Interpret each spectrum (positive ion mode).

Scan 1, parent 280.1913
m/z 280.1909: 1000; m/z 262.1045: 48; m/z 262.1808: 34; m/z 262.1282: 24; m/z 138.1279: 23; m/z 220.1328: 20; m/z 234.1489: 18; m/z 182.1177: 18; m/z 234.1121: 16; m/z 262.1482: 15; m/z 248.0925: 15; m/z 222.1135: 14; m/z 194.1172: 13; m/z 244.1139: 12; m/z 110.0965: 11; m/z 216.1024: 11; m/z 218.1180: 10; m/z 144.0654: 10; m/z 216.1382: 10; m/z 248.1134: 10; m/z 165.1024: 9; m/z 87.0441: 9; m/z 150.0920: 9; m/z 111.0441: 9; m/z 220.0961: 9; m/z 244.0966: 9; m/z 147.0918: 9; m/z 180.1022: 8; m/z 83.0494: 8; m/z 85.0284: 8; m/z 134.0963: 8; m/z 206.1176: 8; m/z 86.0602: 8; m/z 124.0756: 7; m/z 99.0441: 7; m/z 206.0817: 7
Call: Best ion formula, uncertain: C16H26NO3+. This scan alone may not settle the call. Confidence 0.79. RT = 0.8 min.
Peak assignments: 280.1909: precursor; 262.1808: C16H24NO2+ (H2O lost); 234.1489: C14H20NO2+ (C2H6O lost); 222.1135: C12H16NO3+ (C4H10 lost); 220.1328: C13H18NO2+ (C3H8O lost); 218.1180: C13H16NO2+ (C3H10O lost); 216.1382: C14H18NO+ (C2H8O2 lost); 206.1176: C12H16NO2+ (C4H10O lost); 194.1172: C11H16NO2+ (C5H10O lost); 182.1177: C10H16NO2+ (C6H10O lost); 180.1022: C10H14NO2+; 150.0920: C9H12NO+; 144.0654: C6H10NO3+; 138.1279: C9H16N+; 134.0963: C9H12N+; 124.0756: C7H10NO+; 111.0441: C6H7O2+; 110.0965: C7H12N+; 99.0441: C5H7O2+; 87.0441: C4H7O2+; 86.0602: C4H8NO+; 85.0284: C4H5O2+; 83.0494: C5H7O+

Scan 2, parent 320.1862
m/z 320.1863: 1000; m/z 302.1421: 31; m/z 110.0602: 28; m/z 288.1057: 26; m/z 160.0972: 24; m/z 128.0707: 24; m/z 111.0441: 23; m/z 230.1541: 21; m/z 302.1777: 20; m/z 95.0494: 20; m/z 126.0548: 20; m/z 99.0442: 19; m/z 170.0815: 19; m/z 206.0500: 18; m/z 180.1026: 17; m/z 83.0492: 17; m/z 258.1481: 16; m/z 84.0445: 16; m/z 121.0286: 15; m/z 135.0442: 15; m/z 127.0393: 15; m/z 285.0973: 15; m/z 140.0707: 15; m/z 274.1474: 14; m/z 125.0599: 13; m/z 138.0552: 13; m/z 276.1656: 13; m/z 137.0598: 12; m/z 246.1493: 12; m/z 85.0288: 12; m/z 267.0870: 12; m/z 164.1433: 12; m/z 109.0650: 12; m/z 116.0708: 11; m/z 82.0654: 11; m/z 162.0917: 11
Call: Best ion formula, uncertain: C18H26NO4+. Confidence 0.57. RT = 0.9 min.
Peak assignments: 320.1863: precursor; 246.1493: C15H20NO2+ (C3H6O2 lost); 230.1541: C15H20NO+ (C3H6O3 lost); 180.1026: C10H14NO2+; 170.0815: C8H12NO3+; 164.1433: C11H18N+; 162.0917: C10H12NO+; 160.0972: C7H14NO3+; 140.0707: C7H10NO2+; 138.0552: C7H8NO2+; 137.0598: C8H9O2+; 135.0442: C8H7O2+; 128.0707: C6H10NO2+; 127.0393: C6H7O3+; 126.0548: C6H8NO2+; 125.0599: C7H9O2+; 121.0286: C7H5O2+; 116.0708: C5H10NO2+; 111.0441: C6H7O2+; 110.0602: C6H8NO+; 109.0650: C7H9O+; 99.0442: C5H7O2+; 95.0494: C6H7O+; 85.0288: C4H5O2+; 84.0445: C4H6NO+; 83.0492: C5H7O+; 82.0654: C5H8N+

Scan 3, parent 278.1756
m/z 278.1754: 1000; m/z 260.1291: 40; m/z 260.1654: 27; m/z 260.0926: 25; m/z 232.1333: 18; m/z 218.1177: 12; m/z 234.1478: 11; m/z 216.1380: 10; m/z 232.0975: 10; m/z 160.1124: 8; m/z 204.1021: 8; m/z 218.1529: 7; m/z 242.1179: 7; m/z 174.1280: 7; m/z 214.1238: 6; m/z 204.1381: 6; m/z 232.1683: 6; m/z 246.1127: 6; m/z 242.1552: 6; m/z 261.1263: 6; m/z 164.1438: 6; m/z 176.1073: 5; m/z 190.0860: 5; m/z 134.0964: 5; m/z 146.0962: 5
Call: Best ion formula, uncertain: C16H24NO3+. Confidence 0.85. RT = 0.7 min.
Peak assignments: 278.1754: precursor; 260.1654: C16H22NO2+ (H2O lost); 242.1552: C16H20NO+ (2 H2O lost); 232.1333: C14H18NO2+ (C2H6O lost); 218.1177: C13H16NO2+ (C3H8O lost); 216.1380: C14H18NO+ (C2H6O2 lost); 214.1238: C14H16NO+ (C2H8O2 lost); 204.1381: C13H18NO+ (C3H6O2 lost); 204.1021: C12H14NO2+ (C4H10O lost); 190.0860: C11H12NO2+ (C5H12O lost); 176.1073: C11H14NO+; 174.1280: C12H16N+; 164.1438: C11H18N+; 160.1124: C11H14N+; 146.0962: C10H12N+; 134.0964: C9H12N+

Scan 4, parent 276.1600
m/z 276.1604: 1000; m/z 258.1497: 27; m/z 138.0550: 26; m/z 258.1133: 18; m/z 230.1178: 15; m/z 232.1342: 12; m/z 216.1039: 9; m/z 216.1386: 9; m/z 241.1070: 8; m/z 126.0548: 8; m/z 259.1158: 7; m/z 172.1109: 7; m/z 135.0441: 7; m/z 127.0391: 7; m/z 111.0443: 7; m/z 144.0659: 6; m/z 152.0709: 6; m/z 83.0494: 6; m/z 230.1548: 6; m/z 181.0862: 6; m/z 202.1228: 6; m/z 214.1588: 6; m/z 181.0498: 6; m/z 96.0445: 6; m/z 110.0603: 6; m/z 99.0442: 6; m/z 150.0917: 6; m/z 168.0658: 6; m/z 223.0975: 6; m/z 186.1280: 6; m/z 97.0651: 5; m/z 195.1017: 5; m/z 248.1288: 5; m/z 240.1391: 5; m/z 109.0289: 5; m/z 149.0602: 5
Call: Ion C16H22NO3+, likely [M+H]+ of C16H21NO3; structure open. Confidence 0.71. RT = 0.8 min.
Ranked candidates for C16H21NO3 [M+H]+: Annotine, CC12CC34C5CCCN3CC=CC4(O)C1CC5OC2=O: 19%; O=C1CC2=C(CCCN3CCC4=CCC(O)CC423)CO1: 19%; Annotinine, CC1CC23C4CCCN2CC2OC2C13C1CC4OC1=O: 7%; none of these: 55%
Peak assignments: 276.1604: precursor; 258.1497: C16H20NO2+ (H2O lost); 248.1288: C14H18NO3+ (C2H4 lost); 240.1391: C16H18NO+ (2 H2O lost); 232.1342: C14H18NO2+ (C2H4O lost); 230.1548: C15H20NO+ (CH2O2 lost); 230.1178: C14H16NO2+ (C2H6O lost); 216.1386: C14H18NO+ (C2H4O2 lost); 214.1588: C15H20N+ (CH2O3 lost); 202.1228: C13H16NO+ (C3H6O2 lost); 195.1017: C11H15O3+ (C5H7N lost); 186.1280: C13H16N+ (C3H6O3 lost); 181.0862: C10H13O3+ (C6H9N lost); 168.0658: C8H10NO3+; 152.0709: C8H10NO2+; 150.0917: C9H12NO+; 149.0602: C9H9O2+; 144.0659: C6H10NO3+; 138.0550: C7H8NO2+; 135.0441: C8H7O2+; 127.0391: C6H7O3+; 126.0548: C6H8NO2+; 111.0443: C6H7O2+; 110.0603: C6H8NO+; 109.0289: C6H5O2+; 99.0442: C5H7O2+; 97.0651: C6H9O+; 96.0445: C5H6NO+; 83.0494: C5H7O+

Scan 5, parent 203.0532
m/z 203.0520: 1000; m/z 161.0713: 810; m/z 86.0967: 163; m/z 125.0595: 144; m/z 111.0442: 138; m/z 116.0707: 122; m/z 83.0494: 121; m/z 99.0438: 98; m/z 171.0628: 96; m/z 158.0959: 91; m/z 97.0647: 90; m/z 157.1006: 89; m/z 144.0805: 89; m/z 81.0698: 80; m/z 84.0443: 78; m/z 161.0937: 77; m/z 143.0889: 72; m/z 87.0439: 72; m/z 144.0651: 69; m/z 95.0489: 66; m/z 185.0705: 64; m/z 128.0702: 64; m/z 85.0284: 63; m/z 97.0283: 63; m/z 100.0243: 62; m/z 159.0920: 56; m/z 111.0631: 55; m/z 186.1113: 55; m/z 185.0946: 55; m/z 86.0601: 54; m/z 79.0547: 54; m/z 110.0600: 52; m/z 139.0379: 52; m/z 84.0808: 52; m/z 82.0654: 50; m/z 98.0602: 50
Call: Low-mass fragments fit 125.0595 C7H9O2+, 111.0442 C6H7O2+, 110.0600 C6H8NO+, 99.0438 C5H7O2+, 98.0602 C5H8NO+, 97.0647 C6H9O+, 97.0283 C5H5O2+, 95.0489 C6H7O+, 87.0439 C4H7O2+, 85.0284 C4H5O2+, 84.0443 C4H6NO+, 82.0654 C5H8N+, 79.0547 C6H7+. RT = 0.7 min

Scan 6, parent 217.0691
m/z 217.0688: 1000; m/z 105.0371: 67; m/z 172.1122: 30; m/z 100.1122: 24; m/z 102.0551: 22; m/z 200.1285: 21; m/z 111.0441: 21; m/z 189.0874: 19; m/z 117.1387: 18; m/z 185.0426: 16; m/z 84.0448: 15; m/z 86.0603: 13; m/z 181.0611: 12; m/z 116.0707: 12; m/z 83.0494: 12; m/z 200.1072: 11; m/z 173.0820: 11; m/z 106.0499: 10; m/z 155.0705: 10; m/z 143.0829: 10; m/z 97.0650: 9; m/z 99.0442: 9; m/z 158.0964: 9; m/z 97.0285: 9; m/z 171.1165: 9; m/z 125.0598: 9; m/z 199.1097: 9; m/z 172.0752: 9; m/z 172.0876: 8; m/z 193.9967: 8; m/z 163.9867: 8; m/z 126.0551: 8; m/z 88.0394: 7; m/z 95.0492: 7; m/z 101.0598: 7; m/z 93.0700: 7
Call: Best ion formula, uncertain: C7H14NaO6+. This scan alone may not settle the call. RT = 0.6 min

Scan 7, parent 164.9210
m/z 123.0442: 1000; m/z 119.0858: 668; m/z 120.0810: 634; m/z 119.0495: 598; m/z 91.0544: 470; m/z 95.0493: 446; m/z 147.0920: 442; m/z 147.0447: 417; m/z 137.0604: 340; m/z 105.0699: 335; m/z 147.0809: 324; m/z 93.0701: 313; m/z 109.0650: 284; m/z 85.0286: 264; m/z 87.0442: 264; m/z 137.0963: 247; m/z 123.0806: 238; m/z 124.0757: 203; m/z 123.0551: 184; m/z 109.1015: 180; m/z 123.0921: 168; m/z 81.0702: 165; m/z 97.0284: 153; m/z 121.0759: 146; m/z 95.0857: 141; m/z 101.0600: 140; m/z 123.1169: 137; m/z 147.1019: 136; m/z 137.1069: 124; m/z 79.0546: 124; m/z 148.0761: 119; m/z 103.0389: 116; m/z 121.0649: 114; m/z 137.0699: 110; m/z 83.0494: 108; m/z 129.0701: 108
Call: Unknown. RT = 0.6 min

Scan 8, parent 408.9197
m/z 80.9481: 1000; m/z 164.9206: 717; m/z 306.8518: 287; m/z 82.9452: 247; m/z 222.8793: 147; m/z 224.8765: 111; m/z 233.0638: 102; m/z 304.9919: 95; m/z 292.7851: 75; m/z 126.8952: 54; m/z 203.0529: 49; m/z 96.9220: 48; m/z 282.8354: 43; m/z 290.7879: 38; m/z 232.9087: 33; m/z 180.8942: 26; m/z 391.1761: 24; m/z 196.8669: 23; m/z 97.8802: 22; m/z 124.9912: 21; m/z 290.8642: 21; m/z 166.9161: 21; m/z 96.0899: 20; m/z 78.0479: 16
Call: Reads as inorganic or metal-containing ion. Confidence 0.80. RT = 0.6 min

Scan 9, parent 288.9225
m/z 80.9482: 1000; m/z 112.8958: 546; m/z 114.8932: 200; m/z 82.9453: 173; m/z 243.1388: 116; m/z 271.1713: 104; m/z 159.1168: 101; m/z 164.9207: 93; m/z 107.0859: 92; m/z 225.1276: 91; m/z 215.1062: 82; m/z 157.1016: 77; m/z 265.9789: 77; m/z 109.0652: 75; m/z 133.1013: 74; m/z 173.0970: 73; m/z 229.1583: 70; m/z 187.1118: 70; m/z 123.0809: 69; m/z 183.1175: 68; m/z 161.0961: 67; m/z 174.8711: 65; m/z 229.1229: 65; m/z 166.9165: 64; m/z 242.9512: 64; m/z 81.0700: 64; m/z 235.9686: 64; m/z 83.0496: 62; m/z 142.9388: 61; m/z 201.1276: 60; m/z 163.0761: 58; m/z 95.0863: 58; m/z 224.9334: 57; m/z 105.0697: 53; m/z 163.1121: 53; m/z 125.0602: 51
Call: Reads as inorganic or metal-containing ion. This scan alone may not settle the call. Confidence 0.78. RT = 0.6 min

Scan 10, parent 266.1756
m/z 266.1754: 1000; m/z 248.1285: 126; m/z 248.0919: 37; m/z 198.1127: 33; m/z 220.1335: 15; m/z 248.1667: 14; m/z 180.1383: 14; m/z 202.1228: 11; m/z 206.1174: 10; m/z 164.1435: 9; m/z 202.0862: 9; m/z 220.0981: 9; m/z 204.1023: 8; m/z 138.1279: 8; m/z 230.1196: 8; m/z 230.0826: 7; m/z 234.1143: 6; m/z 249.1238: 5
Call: Composition C15H24NO3+; not identified further. This scan alone may not settle the call. RT = 0.8 min

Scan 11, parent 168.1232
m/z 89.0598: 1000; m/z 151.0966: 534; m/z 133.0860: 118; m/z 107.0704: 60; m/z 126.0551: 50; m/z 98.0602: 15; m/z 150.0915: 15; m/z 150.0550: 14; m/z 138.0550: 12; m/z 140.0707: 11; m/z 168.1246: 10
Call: Likely Triethylene glycol, OCCOCCOCCO (C6H14O4, [M+NH4]+). Class: Organooxygen compounds. Confidence 0.81. RT = 1.0 min.
Ranked candidates for C6H14O4 [M+NH4]+: Triethylene glycol, OCCOCCOCCO: 81%; none of these: 19%
Peak assignments: 168.1246: precursor; 151.0966: C6H15O4+ (NH3 lost); 133.0860: C6H13O3+ (H2O + NH3 lost); 107.0704: C4H11O3+ (*OCCOCCO); 89.0598: C4H9O2+ (*CCOCCO)

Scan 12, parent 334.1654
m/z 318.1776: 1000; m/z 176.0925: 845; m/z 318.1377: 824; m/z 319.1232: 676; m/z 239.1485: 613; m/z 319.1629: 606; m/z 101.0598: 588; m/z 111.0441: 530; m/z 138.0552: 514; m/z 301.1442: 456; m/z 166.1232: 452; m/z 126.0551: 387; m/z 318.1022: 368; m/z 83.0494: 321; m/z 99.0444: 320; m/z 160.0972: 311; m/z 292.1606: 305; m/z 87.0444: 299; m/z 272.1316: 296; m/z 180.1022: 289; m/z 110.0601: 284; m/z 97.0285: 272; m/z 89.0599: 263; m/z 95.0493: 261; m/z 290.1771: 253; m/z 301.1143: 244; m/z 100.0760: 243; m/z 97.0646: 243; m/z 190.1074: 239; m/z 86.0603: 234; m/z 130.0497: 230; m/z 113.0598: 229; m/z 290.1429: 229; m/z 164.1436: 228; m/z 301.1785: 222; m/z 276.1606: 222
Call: Best ion formula, uncertain: C18H24NO5+. Confidence 0.57. RT = 0.9 min.
Ranked candidates for C18H25NO6 [M+H-H2O]+: CC(=O)NC1C(OCc2ccccc2)OC2COC(C)(C)OC2C1O: 13%; none of these: 87%
Peak assignments: 276.1606: C16H22NO3+ (C2H2O2 lost); 190.1074: C8H16NO4+; 180.1022: C10H14NO2+; 176.0925: C7H14NO4+; 166.1232: C10H16NO+; 164.1436: C11H18N+; 160.0972: C7H14NO3+; 138.0552: C7H8NO2+; 130.0497: C5H8NO3+; 126.0551: C6H8NO2+; 113.0598: C6H9O2+; 111.0441: C6H7O2+; 110.0601: C6H8NO+; 101.0598: C5H9O2+; 100.0760: C5H10NO+; 99.0444: C5H7O2+; 97.0646: C6H9O+; 97.0285: C5H5O2+; 95.0493: C6H7O+; 87.0444: C4H7O2+; 86.0603: C4H8NO+; 83.0494: C5H7O+

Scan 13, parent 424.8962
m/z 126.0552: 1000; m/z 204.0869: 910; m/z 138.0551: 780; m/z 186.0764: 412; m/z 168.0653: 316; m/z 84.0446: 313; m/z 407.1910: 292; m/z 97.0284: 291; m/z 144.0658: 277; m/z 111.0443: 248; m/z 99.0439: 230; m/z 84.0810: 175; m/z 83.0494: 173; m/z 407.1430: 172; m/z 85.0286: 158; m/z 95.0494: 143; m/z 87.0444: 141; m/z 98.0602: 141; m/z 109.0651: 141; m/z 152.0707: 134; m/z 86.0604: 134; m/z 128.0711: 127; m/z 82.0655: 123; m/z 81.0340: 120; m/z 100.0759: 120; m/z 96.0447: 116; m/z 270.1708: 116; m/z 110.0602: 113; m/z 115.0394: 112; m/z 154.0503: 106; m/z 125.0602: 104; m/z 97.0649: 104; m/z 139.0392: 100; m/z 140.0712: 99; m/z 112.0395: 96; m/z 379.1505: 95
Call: Reads as inorganic or metal-containing ion. This scan alone may not settle the call. Confidence 0.76. RT = 0.6 min

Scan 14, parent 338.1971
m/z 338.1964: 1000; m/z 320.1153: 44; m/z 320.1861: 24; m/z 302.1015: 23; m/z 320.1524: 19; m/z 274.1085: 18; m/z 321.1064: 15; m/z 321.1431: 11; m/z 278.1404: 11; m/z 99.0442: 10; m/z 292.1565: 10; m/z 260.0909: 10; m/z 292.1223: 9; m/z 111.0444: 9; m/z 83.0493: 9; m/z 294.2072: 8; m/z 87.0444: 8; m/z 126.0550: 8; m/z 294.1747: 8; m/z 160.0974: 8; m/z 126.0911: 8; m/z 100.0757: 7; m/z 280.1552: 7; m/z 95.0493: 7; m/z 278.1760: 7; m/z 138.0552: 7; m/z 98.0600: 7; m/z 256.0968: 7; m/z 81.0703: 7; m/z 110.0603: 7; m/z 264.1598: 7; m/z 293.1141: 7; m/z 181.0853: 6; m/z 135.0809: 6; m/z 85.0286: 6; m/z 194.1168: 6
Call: Best ion formula, uncertain: C18H28NO5+. This scan alone may not settle the call. Confidence 0.83. RT = 0.8 min.
Ranked candidates for C18H27NO5 [M+H]+: Propanidid, CCCOC(=O)Cc1ccc(OCC(=O)N(CC)CC)c(OC)c1: 17%; none of these: 83%
Peak assignments: 338.1964: precursor; 320.1861: C18H26NO4+ (H2O lost); 294.2072: C17H28NO3+ (CO2 lost); 280.1552: C15H22NO4+ (C3H6O lost); 278.1760: C16H24NO3+ (C2H4O2 lost); 264.1598: C15H22NO3+ (C3H6O2 lost); 181.0853: C10H13O3+; 160.0974: C7H14NO3+; 138.0552: C7H8NO2+; 135.0809: C9H11O+; 126.0911: C7H12NO+; 126.0550: C6H8NO2+; 111.0444: C6H7O2+; 110.0603: C6H8NO+; 100.0757: C5H10NO+; 99.0442: C5H7O2+; 98.0600: C5H8NO+; 95.0493: C6H7O+; 87.0444: C4H7O2+; 85.0286: C4H5O2+; 83.0493: C5H7O+; 81.0703: C6H9+

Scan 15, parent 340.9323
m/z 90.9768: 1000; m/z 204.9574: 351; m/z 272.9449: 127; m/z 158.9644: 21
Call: Reads as inorganic or metal-containing ion. Confidence 0.80. RT = 0.6 min

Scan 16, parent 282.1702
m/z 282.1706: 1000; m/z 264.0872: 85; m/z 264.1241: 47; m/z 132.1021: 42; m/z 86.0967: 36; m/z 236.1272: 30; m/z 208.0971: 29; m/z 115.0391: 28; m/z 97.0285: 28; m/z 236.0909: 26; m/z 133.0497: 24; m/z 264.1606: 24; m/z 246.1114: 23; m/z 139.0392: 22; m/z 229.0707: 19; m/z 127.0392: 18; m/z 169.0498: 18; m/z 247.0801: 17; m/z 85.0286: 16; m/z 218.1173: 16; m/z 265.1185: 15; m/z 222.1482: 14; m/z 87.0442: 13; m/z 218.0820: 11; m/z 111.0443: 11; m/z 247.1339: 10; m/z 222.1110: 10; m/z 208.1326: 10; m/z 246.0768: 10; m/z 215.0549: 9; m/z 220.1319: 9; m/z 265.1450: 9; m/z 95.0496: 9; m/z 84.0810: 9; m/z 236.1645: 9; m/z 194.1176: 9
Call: Composition C15H24NO4+; not identified further. Class: Carboxylic acids and derivatives. Confidence 0.98. RT = 1.0 min.
Peak assignments: 282.1706: precursor; 264.1606: C15H22NO3+ (H2O lost); 247.1339: C15H19O3+ (H2O + NH3 lost); 236.1645: C14H22NO2+ (CH2O2 lost); 222.1482: C13H20NO2+ (C2H4O2 lost); 218.1173: C13H16NO2+ (C2H8O2 lost); 208.1326: C12H18NO2+ (C3H6O2 lost); 208.0971: C11H14NO3+ (C4H10O lost); 194.1176: C11H16NO2+ (C4H8O2 lost); 169.0498: C8H9O4+; 139.0392: C7H7O3+; 133.0497: C5H9O4+; 132.1021: C6H14NO2+; 127.0392: C6H7O3+; 115.0391: C5H7O3+; 111.0443: C6H7O2+; 97.0285: C5H5O2+; 95.0496: C6H7O+; 87.0442: C4H7O2+; 86.0967: C5H12N+; 85.0286: C4H5O2+; 84.0810: C5H10N+

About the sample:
Source given for the study: environmental samples
Instrument: Q Exactive
Study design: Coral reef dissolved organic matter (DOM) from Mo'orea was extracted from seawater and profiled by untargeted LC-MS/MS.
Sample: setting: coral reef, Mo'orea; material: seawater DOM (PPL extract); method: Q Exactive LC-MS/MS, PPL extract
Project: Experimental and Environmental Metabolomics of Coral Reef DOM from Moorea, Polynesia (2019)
